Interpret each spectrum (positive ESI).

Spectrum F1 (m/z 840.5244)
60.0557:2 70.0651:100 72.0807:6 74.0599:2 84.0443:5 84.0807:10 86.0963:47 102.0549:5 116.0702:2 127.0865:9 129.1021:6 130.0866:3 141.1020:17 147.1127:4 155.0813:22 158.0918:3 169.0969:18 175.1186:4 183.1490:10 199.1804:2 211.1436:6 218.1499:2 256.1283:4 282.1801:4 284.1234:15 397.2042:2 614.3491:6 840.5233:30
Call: Fragments with one fitting formula: 169.0969 C8H13N2O2+, 155.0813 C7H11N2O2+, 141.1020 C7H13N2O+, 129.1021 C6H13N2O+, 127.0865 C6H11N2O+, 86.0963 C5H12N+, 84.0807 C5H10N+, 72.0807 C4H10N+, 70.0651 C4H8N+. Possible markers: 86.0963 (leucine or isoleucine immonium), 70.0651 (proline immonium). Eluted at 3.8 min.

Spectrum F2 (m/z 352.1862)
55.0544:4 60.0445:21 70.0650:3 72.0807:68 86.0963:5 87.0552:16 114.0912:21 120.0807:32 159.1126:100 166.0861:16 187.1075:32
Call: [M+H]+ of C17H25N3O5; a weak lead is Val-Ser-Phe, CC(C)C(N)C(=O)NC(CO)C(=O)NC(Cc1ccccc1)C(=O)O or something close to it. Class: Polypeptides. Eluted at 3.8 min.
Candidates for C17H25N3O5 [M+H]+, with the chance of each: Val-Ser-Phe, CC(C)C(N)C(=O)NC(CO)C(=O)NC(Cc1ccccc1)C(=O)O: 0.66 | Ser-Val-Phe, CC(C)C(NC(=O)C(N)CO)C(=O)NC(Cc1ccccc1)C(=O)O: 0.04 | none of these: 0.30
Annotated peaks: 55.0544 = C4H7+ | 60.0445 = C2H6NO+ | 72.0807 = C4H10N+ | 86.0963 = C5H12N+ | 87.0552 = C3H7N2O+ | 114.0912 = C6H12NO+ | 120.0807 = C8H10N+ | 159.1126 = C7H15N2O2+ (loss of C10H11NO3) | 166.0861 = C9H12NO2+ (loss of C8H14N2O3) | 187.1075 = C8H15N2O3+ (loss of C9H11NO2)

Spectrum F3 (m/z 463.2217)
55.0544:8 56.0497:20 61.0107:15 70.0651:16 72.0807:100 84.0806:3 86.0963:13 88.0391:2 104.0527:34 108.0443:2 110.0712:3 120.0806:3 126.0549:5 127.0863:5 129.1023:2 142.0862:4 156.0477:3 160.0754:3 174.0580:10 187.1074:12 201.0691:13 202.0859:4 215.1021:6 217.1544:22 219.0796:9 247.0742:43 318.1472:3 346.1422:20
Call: Fragments with one fitting formula: 126.0549 C6H8NO2+, 86.0963 C5H12N+, 72.0807 C4H10N+, 70.0651 C4H8N+, 56.0497 C3H6N+, 55.0544 C4H7+. Possible markers: 70.0651 (proline immonium). Tentative formulas, best first: C19H35N4O7S+ (score 0.46, explains 100%). Eluted at 3.8 min.

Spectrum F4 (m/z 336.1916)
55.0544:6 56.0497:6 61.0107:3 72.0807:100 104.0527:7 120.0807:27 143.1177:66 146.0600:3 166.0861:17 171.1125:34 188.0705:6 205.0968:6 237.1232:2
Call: [M+H]+ of C17H25N3O4; a weak lead is Ala-Val-Phe, CC(N)C(=O)NC(C(=O)NC(Cc1ccccc1)C(=O)O)C(C)C or something close to it. Class: Polypeptides. Eluted at 3.9 min.
Candidates for C17H25N3O4 [M+H]+, with the chance of each: Ala-Val-Phe, CC(N)C(=O)NC(C(=O)NC(Cc1ccccc1)C(=O)O)C(C)C: 0.25 | Val-Ala-Phe, CC(NC(=O)C(N)C(C)C)C(=O)NC(Cc1ccccc1)C(=O)O: 0.07 | none of these: 0.68
Annotated peaks: 55.0544 = C4H7+ | 56.0497 = C3H6N+ | 72.0807 = C4H10N+ | 120.0807 = C8H10N+ | 143.1177 = C7H15N2O+ (loss of C10H11NO3) | 166.0861 = C9H12NO2+ (loss of C8H14N2O2) | 171.1125 = C8H15N2O2+ (loss of C9H11NO2) | 188.0705 = C11H10NO2+ (loss of C6H16N2O2) | 205.0968 = C11H13N2O2+ (loss of C6H13NO2)

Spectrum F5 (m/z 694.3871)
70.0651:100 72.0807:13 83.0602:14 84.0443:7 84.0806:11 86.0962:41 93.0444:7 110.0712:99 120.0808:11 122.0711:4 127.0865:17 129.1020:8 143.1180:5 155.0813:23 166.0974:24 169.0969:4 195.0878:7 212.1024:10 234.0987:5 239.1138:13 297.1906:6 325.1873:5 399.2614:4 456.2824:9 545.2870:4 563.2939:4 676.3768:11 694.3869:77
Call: Losses from the precursor: H2O to 676.3768. Tentative formulas, best first: C37H50F2N7O4+ (score 0.81, explains 100%); C31H52N9O9+ (score 0.18, explains 100%). The first would be C37H49F2N7O4 as [M+H]+. Assuming C37H50F2N7O4+: fragments: 676.3768 C37H48F2N7O3+, 456.2824 C27H36F2N3O+, 325.1873 C15H25N4O4+, 212.1024 C9H14N3O3+, 166.0974 C8H12N3O+, 155.0813 C7H11N2O2+, 143.1180 C7H15N2O+, 129.1020 C6H13N2O+, 127.0865 C6H11N2O+, 122.0711 C6H8N3+, 110.0712 C5H8N3+, 93.0444 C5H5N2+, 86.0962 C5H12N+, 84.0806 C5H10N+, 84.0443 C4H6NO+, 83.0602 C4H7N2+, 72.0807 C4H10N+, 70.0651 C4H8N+. Eluted at 3.9 min.

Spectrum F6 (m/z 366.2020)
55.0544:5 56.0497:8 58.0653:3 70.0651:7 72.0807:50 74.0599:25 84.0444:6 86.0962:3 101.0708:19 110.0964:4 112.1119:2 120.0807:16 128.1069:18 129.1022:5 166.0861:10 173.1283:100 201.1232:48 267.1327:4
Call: [M+H]+ of C18H27N3O5; a weak lead is Thr-Val-Phe, CC(C)C(NC(=O)C(N)C(C)O)C(=O)NC(Cc1ccccc1)C(=O)O or something close to it. Class: Polypeptides. Eluted at 3.8 min.
Candidates for C18H27N3O5 [M+H]+, with the chance of each: Val-Thr-Phe, CC(C)C(N)C(=O)NC(C(=O)NC(Cc1ccccc1)C(=O)O)C(C)O: 0.26 | Thr-Val-Phe, CC(C)C(NC(=O)C(N)C(C)O)C(=O)NC(Cc1ccccc1)C(=O)O: 0.08 | none of these: 0.66
Annotated peaks: 55.0544 = C4H7+ | 56.0497 = C3H6N+ | 70.0651 = C4H8N+ | 72.0807 = C4H10N+ | 74.0599 = C3H8NO+ | 84.0444 = C4H6NO+ | 101.0708 = C4H9N2O+ | 120.0807 = C8H10N+ | 128.1069 = C7H14NO+ | 129.1022 = C6H13N2O+ | 166.0861 = C9H12NO2+ | 173.1283 = C8H17N2O2+ (loss of C10H11NO3) | 201.1232 = C9H17N2O3+ (loss of C9H11NO2) | 267.1327 = C13H19N2O4+ (loss of C5H9NO)

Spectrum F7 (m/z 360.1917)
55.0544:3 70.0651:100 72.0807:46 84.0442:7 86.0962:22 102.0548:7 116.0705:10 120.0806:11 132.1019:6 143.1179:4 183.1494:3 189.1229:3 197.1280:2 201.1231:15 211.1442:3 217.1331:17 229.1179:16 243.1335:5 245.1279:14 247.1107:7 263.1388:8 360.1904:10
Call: Ion C19H26N3O4+, likely [M+H]+ of C19H25N3O4; structure open. Eluted at 3.8 min.
Candidates for C19H25N3O4 [M+H]+, with the chance of each: Pro-Phe-Pro, O=C(NC(Cc1ccccc1)C(=O)N1CCCC1C(=O)O)C1CCCN1: 0.49 | Phe-Pro-Pro, NC(Cc1ccccc1)C(=O)N1CCCC1C(=O)N1CCCC1C(=O)O: 0.06 | none of these: 0.45
Annotated peaks: 70.0651 = C4H8N+ | 72.0807 = C4H10N+ | 84.0442 = C4H6NO+ | 86.0962 = C5H12N+ | 102.0548 = C4H8NO2+ | 116.0705 = C5H10NO2+ | 120.0806 = C8H10N+ | 132.1019 = C6H14NO2+ | 201.1231 = C9H17N2O3+ (loss of C10H9NO) | 217.1331 = C13H17N2O+ (loss of C6H9NO3) | 229.1179 = C10H17N2O4+ (loss of C9H9N) | 243.1335 = C11H19N2O4+ (loss of C8H7N) | 245.1279 = C14H17N2O2+ (loss of C5H9NO2) | 247.1107 = C18H15O+ (loss of CH11N3O3) | 263.1388 = C14H19N2O3+ (loss of C5H7NO) | 360.1904 = precursor

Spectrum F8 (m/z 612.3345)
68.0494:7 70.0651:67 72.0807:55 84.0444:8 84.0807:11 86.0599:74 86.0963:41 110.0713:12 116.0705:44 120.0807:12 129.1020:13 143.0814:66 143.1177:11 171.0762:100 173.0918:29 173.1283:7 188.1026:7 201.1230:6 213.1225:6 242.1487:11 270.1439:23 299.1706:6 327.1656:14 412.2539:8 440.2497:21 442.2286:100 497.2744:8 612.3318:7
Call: Fragments with one fitting formula: 173.1283 C8H17N2O2+, 173.0918 C7H13N2O3+, 171.0762 C7H11N2O3+, 143.1177 C7H15N2O+, 143.0814 C6H11N2O2+, 129.1020 C6H13N2O+, 120.0807 C8H10N+, 116.0705 C5H10NO2+, 110.0713 C5H8N3+, 86.0963 C5H12N+, 86.0599 C4H8NO+, 84.0807 C5H10N+, 84.0444 C4H6NO+, 72.0807 C4H10N+, 70.0651 C4H8N+, 68.0494 C4H6N+. Possible markers: 86.0963 (leucine or isoleucine immonium), 70.0651 (proline immonium). Eluted at 3.8 min.

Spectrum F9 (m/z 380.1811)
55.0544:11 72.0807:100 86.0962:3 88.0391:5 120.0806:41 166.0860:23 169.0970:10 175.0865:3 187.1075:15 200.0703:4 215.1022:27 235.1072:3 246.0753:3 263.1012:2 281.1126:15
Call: [M+H]+ of C18H25N3O6; a weak lead is Val-Asp-Phe, CC(C)C(N)C(=O)NC(CC(=O)O)C(=O)NC(Cc1ccccc1)C(=O)O or something close to it. Class: Polypeptides. Eluted at 3.8 min.
Candidates for C18H25N3O6 [M+H]+, with the chance of each: Val-Asp-Phe, CC(C)C(N)C(=O)NC(CC(=O)O)C(=O)NC(Cc1ccccc1)C(=O)O: 0.57 | none of these: 0.43
Annotated peaks: 55.0544 = C4H7+ | 72.0807 = C4H10N+ | 88.0391 = C3H6NO2+ | 120.0806 = C8H10N+ | 166.0860 = C9H12NO2+ | 169.0970 = C8H13N2O2+ | 187.1075 = C8H15N2O3+ (loss of C10H11NO3) | 215.1022 = C9H15N2O4+ (loss of C9H11NO2) | 281.1126 = C13H17N2O5+ (loss of C5H9NO)

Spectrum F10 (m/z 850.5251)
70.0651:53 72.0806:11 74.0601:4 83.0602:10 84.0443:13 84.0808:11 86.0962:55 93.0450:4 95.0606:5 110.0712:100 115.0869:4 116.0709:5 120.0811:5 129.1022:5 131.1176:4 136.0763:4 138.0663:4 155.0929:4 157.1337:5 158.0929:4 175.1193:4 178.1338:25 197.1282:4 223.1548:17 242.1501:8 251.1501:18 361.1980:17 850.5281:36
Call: Fragments with one fitting formula: 157.1337 C8H17N2O+, 129.1022 C6H13N2O+, 120.0811 C8H10N+, 110.0712 C5H8N3+, 95.0606 C5H7N2+, 86.0962 C5H12N+, 84.0808 C5H10N+, 84.0443 C4H6NO+, 83.0602 C4H7N2+, 72.0806 C4H10N+, 70.0651 C4H8N+. Possible markers: 110.0712 (histidine immonium), 86.0962 (leucine or isoleucine immonium), 70.0651 (proline immonium). Eluted at 3.7 min.

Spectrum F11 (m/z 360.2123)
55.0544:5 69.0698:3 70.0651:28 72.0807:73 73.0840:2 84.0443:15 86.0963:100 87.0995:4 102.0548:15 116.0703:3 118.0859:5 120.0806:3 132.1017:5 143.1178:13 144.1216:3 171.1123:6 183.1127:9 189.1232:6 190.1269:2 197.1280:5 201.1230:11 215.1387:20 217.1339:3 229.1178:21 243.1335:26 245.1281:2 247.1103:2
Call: Ion C16H30N3O6+, likely [M+H]+ of C16H29N3O6; structure open. Eluted at 3.7 min.
Candidates for C16H29N3O6 [M+H]+, with the chance of each: Val-Glu-Ile, CCC(C)C(NC(=O)C(CCC(=O)O)NC(=O)C(N)C(C)C)C(=O)O: 0.07 | Glu-Val-Ile, CCC(C)C(NC(=O)C(NC(=O)C(N)CCC(=O)O)C(C)C)C(=O)O: 0.03 | none of these: 0.90
Annotated peaks: 55.0544 = C4H7+ | 70.0651 = C4H8N+ | 72.0807 = C4H10N+ | 84.0443 = C4H6NO+ | 86.0963 = C5H12N+ | 102.0548 = C4H8NO2+ | 118.0859 = C5H12NO2+ | 132.1017 = C6H14NO2+ | 143.1178 = C7H15N2O+ | 171.1123 = C8H15N2O2+ (loss of C8H15NO4) | 183.1127 = C9H15N2O2+ (loss of C7H15NO4) | 189.1232 = C8H17N2O3+ (loss of C8H13NO3) | 197.1280 = C10H17N2O2+ (loss of C6H13NO4) | 201.1230 = C9H17N2O3+ (loss of C7H13NO3) | 215.1387 = C10H19N2O3+ (loss of C6H11NO3) | 229.1178 = C10H17N2O4+ (loss of C6H13NO2) | 243.1335 = C11H19N2O4+ (loss of C5H11NO2)

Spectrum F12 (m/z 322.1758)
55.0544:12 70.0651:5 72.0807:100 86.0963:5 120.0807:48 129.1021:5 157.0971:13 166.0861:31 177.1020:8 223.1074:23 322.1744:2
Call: [M+H]+ of C16H23N3O4; a weak lead is Val-Gly-Phe, CC(C)C(N)C(=O)NCC(=O)NC(Cc1ccccc1)C(=O)O or something close to it. Class: Polypeptides. Eluted at 3.8 min.
Candidates for C16H23N3O4 [M+H]+, with the chance of each: Val-Gly-Phe, CC(C)C(N)C(=O)NCC(=O)NC(Cc1ccccc1)C(=O)O: 0.66 | none of these: 0.34
Annotated peaks: 55.0544 = C4H7+ | 70.0651 = C4H8N+ | 72.0807 = C4H10N+ | 86.0963 = C5H12N+ | 120.0807 = C8H10N+ | 129.1021 = C6H13N2O+ (loss of C10H11NO3) | 157.0971 = C7H13N2O2+ (loss of C9H11NO2) | 166.0861 = C9H12NO2+ (loss of C7H12N2O2) | 177.1020 = C10H13N2O+ (loss of C6H11NO3) | 223.1074 = C11H15N2O3+ (loss of C5H9NO) | 322.1744 = precursor

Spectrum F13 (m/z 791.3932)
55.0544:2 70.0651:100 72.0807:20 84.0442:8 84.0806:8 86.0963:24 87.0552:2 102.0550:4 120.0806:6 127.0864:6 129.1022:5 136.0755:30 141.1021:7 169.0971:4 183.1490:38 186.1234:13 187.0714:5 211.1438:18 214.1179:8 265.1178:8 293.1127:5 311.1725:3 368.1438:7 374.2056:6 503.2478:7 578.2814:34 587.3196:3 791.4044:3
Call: Ion C36H55N8O12+, likely [M+H]+ of C36H54N8O12; structure open. Class: Polypeptides. Eluted at 3.9 min.
Annotated peaks: 70.0651 = C4H8N+ | 72.0807 = C4H10N+ | 84.0442 = C4H6NO+ | 84.0806 = C5H10N+ | 86.0963 = C5H12N+ | 120.0806 = C8H10N+ | 127.0864 = C6H11N2O+ | 129.1022 = C6H13N2O+ | 136.0755 = C8H10NO+ | 141.1021 = C7H13N2O+ | 169.0971 = C8H13N2O2+ | 183.1490 = C10H19N2O+ | 186.1234 = C8H16N3O2+ | 187.0714 = C7H11N2O4+ | 211.1438 = C11H19N2O2+ | 214.1179 = C9H16N3O3+ | 265.1178 = C13H17N2O4+ | 293.1127 = C14H17N2O5+ | 578.2814 = C27H40N5O9+

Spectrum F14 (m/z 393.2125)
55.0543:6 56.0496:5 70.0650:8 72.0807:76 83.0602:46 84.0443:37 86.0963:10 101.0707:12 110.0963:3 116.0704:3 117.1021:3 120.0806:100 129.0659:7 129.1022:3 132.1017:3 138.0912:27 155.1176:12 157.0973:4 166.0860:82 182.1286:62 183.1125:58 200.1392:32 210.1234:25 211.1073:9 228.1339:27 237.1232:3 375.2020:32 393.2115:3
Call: [M+H]+ of C19H28N4O5; a weak lead is Gln-Val-Phe, CC(C)C(NC(=O)C(N)CCC(N)=O)C(=O)NC(Cc1ccccc1)C(=O)O or something close to it. Class: Polypeptides. Eluted at 3.8 min.
Candidates for C19H28N4O5 [M+H]+, with the chance of each: Gln-Val-Phe, CC(C)C(NC(=O)C(N)CCC(N)=O)C(=O)NC(Cc1ccccc1)C(=O)O: 0.52 | none of these: 0.48
Annotated peaks: 55.0543 = C4H7+ | 56.0496 = C3H6N+ | 70.0650 = C4H8N+ | 72.0807 = C4H10N+ | 83.0602 = C4H7N2+ | 84.0443 = C4H6NO+ | 86.0963 = C5H12N+ | 101.0707 = C4H9N2O+ | 120.0806 = C8H10N+ | 129.0659 = C5H9N2O2+ | 138.0912 = C8H12NO+ | 155.1176 = C8H15N2O+ | 166.0860 = C9H12NO2+ | 182.1286 = C9H16N3O+ | 183.1125 = C9H15N2O2+ | 200.1392 = C9H18N3O2+ (loss of C10H11NO3) | 210.1234 = C10H16N3O2+ (loss of C9H13NO3) | 211.1073 = C10H15N2O3+ (loss of C9H14N2O2) | 228.1339 = C10H18N3O3+ (loss of C9H11NO2) | 375.2020 = C19H27N4O4+ (loss of H2O) | 393.2115 = precursor

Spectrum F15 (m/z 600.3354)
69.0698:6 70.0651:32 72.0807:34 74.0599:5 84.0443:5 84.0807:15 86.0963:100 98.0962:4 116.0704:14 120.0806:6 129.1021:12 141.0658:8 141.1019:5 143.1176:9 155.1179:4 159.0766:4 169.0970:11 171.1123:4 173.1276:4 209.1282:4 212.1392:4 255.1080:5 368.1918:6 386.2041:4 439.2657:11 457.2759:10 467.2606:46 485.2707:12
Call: Fragments with one fitting formula: 169.0970 C8H13N2O2+, 143.1176 C7H15N2O+, 141.1019 C7H13N2O+, 141.0658 C6H9N2O2+, 129.1021 C6H13N2O+, 120.0806 C8H10N+, 116.0704 C5H10NO2+, 86.0963 C5H12N+, 84.0807 C5H10N+, 84.0443 C4H6NO+, 74.0599 C3H8NO+, 72.0807 C4H10N+, 70.0651 C4H8N+, 69.0698 C5H9+. Possible markers: 86.0963 (leucine or isoleucine immonium), 84.0807 (lysine or pipecolate immonium), 70.0651 (proline immonium). Eluted at 3.9 min.

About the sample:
Source: Mus musculus
MS platform: Q Exactive
Preparation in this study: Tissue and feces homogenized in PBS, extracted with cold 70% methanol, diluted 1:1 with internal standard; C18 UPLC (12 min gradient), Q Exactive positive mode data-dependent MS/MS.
Sample: genotype: Baat knockout; extract: 70% methanol; material: duodenum
Dataset: BAAT knockout mouse metabolome
